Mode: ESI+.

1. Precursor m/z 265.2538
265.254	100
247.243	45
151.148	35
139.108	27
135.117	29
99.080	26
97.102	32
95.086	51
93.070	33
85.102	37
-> C18H33O+; most likely C18H34O2 as [M+H-H2O]+. No structure assigned. RT = 7.4 min

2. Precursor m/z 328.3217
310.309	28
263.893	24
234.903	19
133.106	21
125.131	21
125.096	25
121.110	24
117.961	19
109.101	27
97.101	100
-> Ranked ion formulas (unconfirmed): C20H42NO2+ (26% of fragment height). Top candidate: [M+H]+ of C20H41NO2. Assuming C20H42NO2+: assigned ions: 125.096 C8H13O+, 109.101 C8H13+, 97.101 C7H13+. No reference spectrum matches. RT = 7.5 min

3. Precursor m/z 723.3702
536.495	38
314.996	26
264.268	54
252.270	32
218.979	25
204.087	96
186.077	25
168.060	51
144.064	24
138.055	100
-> Fragments with one fitting formula: 138.055 C7H8NO2+. No formula scored well. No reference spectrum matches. RT = 7.6 min

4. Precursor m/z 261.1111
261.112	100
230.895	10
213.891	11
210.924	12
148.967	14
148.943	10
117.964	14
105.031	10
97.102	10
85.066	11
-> Fragments with one fitting formula: 85.066 C5H9O+. No formula scored well. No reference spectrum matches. RT = 7.7 min

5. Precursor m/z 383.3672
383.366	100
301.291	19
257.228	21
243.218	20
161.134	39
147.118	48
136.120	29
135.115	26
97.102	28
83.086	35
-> Best ion formula, uncertain: C28H47+. RT = 7.7 min

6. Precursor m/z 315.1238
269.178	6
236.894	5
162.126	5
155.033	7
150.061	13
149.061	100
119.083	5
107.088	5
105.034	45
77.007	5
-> Ion formula C18H19O5+; adduct and structure open. A better scan would help confirm this. Much of the strong signal is not assigned to this ion. RT = 7.8 min

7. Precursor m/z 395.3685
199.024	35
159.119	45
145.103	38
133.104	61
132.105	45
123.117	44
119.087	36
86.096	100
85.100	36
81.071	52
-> Fragments with one fitting formula: 123.117 C9H15+, 86.096 C5H12N+, 81.071 C6H9+. Commonly read as 86.096 (leucine or isoleucine immonium), though other structures fit. No formula scored well. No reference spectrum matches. RT = 7.8 min

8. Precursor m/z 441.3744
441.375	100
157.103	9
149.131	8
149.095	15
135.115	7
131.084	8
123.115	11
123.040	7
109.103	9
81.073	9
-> Ion formula C30H49O2+; adduct and structure open. RT = 7.8 min

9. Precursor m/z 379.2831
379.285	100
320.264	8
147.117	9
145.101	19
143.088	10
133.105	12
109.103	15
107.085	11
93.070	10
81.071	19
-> Fragments with one fitting formula: 147.117 C11H15+, 145.101 C11H13+, 107.085 C8H11+, 93.070 C7H9+. No formula scored well. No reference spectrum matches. RT = 7.8 min

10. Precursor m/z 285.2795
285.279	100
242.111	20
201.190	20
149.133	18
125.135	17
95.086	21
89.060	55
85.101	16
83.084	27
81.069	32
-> Ion formula C18H37O2+; adduct and structure open. RT = 7.8 min

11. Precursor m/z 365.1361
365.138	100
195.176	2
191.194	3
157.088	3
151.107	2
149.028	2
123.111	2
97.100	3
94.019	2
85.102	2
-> Ion formula C20H22NaO5+; adduct and structure open. Another ion of the same compound would help confirm this. RT = 7.8 min

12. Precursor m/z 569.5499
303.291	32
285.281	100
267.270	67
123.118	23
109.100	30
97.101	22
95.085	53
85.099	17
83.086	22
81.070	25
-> The ion at 285.281 would be the monomer if this is a proton-bound dimer. Fragments with one fitting formula: 123.118 C9H15+, 97.101 C7H13+, 95.085 C7H11+, 83.086 C6H11+, 81.070 C6H9+. No formula scored well. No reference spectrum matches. RT = 7.9 min

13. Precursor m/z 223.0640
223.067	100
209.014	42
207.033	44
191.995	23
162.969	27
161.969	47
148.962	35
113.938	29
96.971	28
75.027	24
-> No formula scored well. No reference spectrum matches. RT = 7.9 min

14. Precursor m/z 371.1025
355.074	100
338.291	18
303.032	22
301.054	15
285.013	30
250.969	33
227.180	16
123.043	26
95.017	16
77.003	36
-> No formula scored well. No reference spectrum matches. RT = 7.9 min

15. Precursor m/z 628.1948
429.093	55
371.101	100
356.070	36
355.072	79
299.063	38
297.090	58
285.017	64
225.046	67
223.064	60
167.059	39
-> No formula scored well. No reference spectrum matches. RT = 7.9 min

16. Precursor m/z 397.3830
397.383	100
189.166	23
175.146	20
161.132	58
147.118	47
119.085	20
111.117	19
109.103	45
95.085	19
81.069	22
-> Best ion formula, uncertain: C29H49+. RT = 8.0 min

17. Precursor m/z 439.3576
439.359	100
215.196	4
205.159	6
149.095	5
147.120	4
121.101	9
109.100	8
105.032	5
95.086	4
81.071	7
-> Best ion formula, uncertain: C30H47O2+. RT = 8.0 min

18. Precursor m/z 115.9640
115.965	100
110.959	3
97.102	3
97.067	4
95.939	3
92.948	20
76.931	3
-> Reads as inorganic or metal-containing ion. Confidence 0.80. RT = 8.0 min

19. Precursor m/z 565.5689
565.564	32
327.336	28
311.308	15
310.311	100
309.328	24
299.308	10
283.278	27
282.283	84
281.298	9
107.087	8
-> C36H73N2O2+; most likely C36H72N2O2 as [M+H]+. No structure assigned. Confidence 0.73. RT = 8.0 min.
Chance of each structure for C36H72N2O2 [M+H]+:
- N-[2-(hexadecanoylamino)ethyl]octadecanamide, CCCCCCCCCCCCCCCCCC(=O)NCCNC(=O)CCCCCCCCCCCCCCC: 0.32
- N-[4-(hexadecanoylamino)butyl]hexadecanamide, CCCCCCCCCCCCCCCC(=O)NCCCCNC(=O)CCCCCCCCCCCCCCC: 0.19
- something else: 0.49
Peak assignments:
- 309.328: C20H41N2+
- 310.311: C20H40NO+
- 327.336: C20H43N2O+
- 565.564: C36H73N2O2+ precursor

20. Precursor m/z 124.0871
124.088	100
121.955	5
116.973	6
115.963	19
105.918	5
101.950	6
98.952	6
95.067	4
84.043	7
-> C6H10N3+; most likely C6H9N3 as [M+H]+. No structure assigned. RT = 8.0 min

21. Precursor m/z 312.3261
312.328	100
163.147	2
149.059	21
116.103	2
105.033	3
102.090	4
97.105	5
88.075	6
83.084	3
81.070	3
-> Best ion formula, uncertain: C20H42NO+. The call may need more than this one scan. RT = 8.0 min

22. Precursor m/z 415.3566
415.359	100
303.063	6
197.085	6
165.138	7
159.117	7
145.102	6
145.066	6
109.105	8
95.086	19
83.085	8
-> Ion formula C28H47O2+; adduct and structure open. A better scan would help confirm this. RT = 8.1 min

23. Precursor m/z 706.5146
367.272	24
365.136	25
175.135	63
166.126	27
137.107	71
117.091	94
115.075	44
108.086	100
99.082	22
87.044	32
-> Fragments with one fitting formula: 137.107 C8H13N2+, 87.044 C4H7O2+. No formula scored well. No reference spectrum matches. RT = 8.1 min

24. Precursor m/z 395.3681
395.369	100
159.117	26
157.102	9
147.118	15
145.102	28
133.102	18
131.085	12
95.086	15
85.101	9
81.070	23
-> Best ion formula, uncertain: C29H47+. Confidence 0.88. RT = 8.1 min.
Chance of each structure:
- Ikshusterol, CCC(CCC(C)C1CCC2C3C(O)C=C4CC(O)CCC4(C)C3CCC12C)C(C)C as [M+H-2H2O]+: 0.19
- Stigmast-4-ene-3,6-diol, CCC(CCC(C)C1CCC2C3CC(O)C4=CC(O)CCC4(C)C3CCC12C)C(C)C as [M+H-2H2O]+: 0.04
- CCC(CCC(C)C1CCC2C3C=CC4=CC=CCC4(C)C3CCC12C)C(C)C as [M+H]+: 0.04
- something else: 0.73
Peak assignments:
- 81.070: C6H9+
- 85.101: C6H13+
- 95.086: C7H11+
- 131.085: C10H11+
- 133.102: C10H13+
- 145.102: C11H13+
- 147.118: C11H15+
- 157.102: C12H13+
- 159.117: C12H15+
- 395.369: C29H47+ precursor

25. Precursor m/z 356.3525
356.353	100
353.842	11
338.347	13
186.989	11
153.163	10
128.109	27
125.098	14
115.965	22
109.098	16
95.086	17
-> Best ion formula, uncertain: C22H46NO2+. RT = 8.2 min

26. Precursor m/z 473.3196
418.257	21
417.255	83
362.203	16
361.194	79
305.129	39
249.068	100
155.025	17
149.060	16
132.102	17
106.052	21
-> C29H46O3P+; most likely C29H45O3P as [M+H]+. No structure assigned. A better scan would help confirm this. Confidence 0.88. RT = 8.2 min.
Chance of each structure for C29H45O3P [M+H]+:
- CC(C)(C)c1ccc(OP(C)(=O)Oc2ccc(C(C)(C)C)cc2C(C)(C)C)c(C(C)(C)C)c1: 0.22
- bis(2,4-ditert-butylphenyl) methyl phosphite, COP(Oc1ccc(C(C)(C)C)cc1C(C)(C)C)Oc1ccc(C(C)(C)C)cc1C(C)(C)C: 0.12
- Cc1cc(C(C)(C)C)c(OP(O)Oc2ccc(C(C)(C)C)cc2C(C)(C)C)c(C(C)(C)C)c1: 0.10
- something else: 0.56
Peak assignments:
- 249.068: C13H14O3P+
- 305.129: C17H22O3P+ loss of C12H24
- 361.194: C21H30O3P+ loss of C8H16
- 362.203: C21H31O3P+•
- 417.255: C25H38O3P+ loss of C4H8

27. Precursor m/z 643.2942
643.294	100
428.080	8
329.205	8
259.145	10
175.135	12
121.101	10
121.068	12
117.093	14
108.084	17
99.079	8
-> Ion formula C33H50NaO7P2+; adduct and structure open. Another ion of the same compound would help confirm this. RT = 8.2 min

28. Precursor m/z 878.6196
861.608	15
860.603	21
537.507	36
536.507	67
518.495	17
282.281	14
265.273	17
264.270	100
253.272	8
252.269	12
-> Ion formula C46H88NO14+; adduct and structure open. A better scan would help confirm this. RT = 8.2 min

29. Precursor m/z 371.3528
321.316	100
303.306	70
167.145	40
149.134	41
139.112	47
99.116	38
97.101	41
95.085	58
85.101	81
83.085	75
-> [M+H]+ of C23H46O3; a weak lead is methyl 13-hydroxydocosanoate, CCCCCCCCCC(O)CCCCCCCCCCCC(=O)OC or something close to it. Class: Fatty Acyls. Confidence 0.52. RT = 8.2 min.
Chance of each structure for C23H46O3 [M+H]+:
- Methyl 22-hydroxydocosanoate, COC(=O)CCCCCCCCCCCCCCCCCCCCCO: 0.10
- methyl 12-hydroxydocosanoate, CCCCCCCCCCC(O)CCCCCCCCCCC(=O)OC: 0.06
- methyl 17-hydroxydocosanoate, CCCCCC(O)CCCCCCCCCCCCCCCC(=O)OC: 0.05
- methyl 11-hydroxydocosanoate, CCCCCCCCCCCC(O)CCCCCCCCCC(=O)OC: 0.04
- methyl 13-hydroxydocosanoate, CCCCCCCCCC(O)CCCCCCCCCCCC(=O)OC: 0.03
- something else: 0.72
Peak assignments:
- 83.085: C6H11+
- 85.101: C6H13+
- 95.085: C7H11+
- 97.101: C7H13+
- 99.116: C7H15+
- 139.112: C9H15O+
- 149.134: C11H17+
- 303.306: C22H39+ loss of CH8O3
- 321.316: C22H41O+ loss of CH6O2

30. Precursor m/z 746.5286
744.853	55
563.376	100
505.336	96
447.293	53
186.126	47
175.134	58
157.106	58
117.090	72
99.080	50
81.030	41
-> No formula scored well. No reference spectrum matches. RT = 8.2 min

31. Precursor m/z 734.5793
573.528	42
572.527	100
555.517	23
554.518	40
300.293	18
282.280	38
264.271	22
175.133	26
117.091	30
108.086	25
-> Best ion formula, uncertain: C40H80NO10+. A better scan would help confirm this. RT = 8.3 min

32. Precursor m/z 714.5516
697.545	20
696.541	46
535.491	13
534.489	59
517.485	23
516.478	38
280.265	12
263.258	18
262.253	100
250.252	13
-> A weak lead: HexCer 34:2;O3, C40H75NO9, [M+H]+. Confidence 0.59. RT = 8.3 min.
Peak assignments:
- 250.252: C17H32N+
- 262.253: C18H32N+
- 516.478: C34H62NO2+ loss of C6H14O7
- 534.489: C34H64NO3+ loss of C6H12O6
- 696.541: C40H74NO8+ loss of H2O

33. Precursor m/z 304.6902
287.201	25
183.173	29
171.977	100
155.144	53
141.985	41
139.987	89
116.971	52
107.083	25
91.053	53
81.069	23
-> Fragments with one fitting formula: 81.069 C6H9+. No formula scored well. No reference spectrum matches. RT = 8.3 min

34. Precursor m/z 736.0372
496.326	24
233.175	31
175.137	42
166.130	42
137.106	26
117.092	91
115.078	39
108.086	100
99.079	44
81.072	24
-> Best ion formula, uncertain: C27H23ClN7O10S3+. RT = 8.4 min

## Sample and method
Organism or sample type: Homo sapiens
MS platform: maXis
Clinical group: rotavirus vaccine responder
Cesarean delivery: No
Treatment: antibiotic use: <1 week
Material: stool
Extract: 90% ethanol
Data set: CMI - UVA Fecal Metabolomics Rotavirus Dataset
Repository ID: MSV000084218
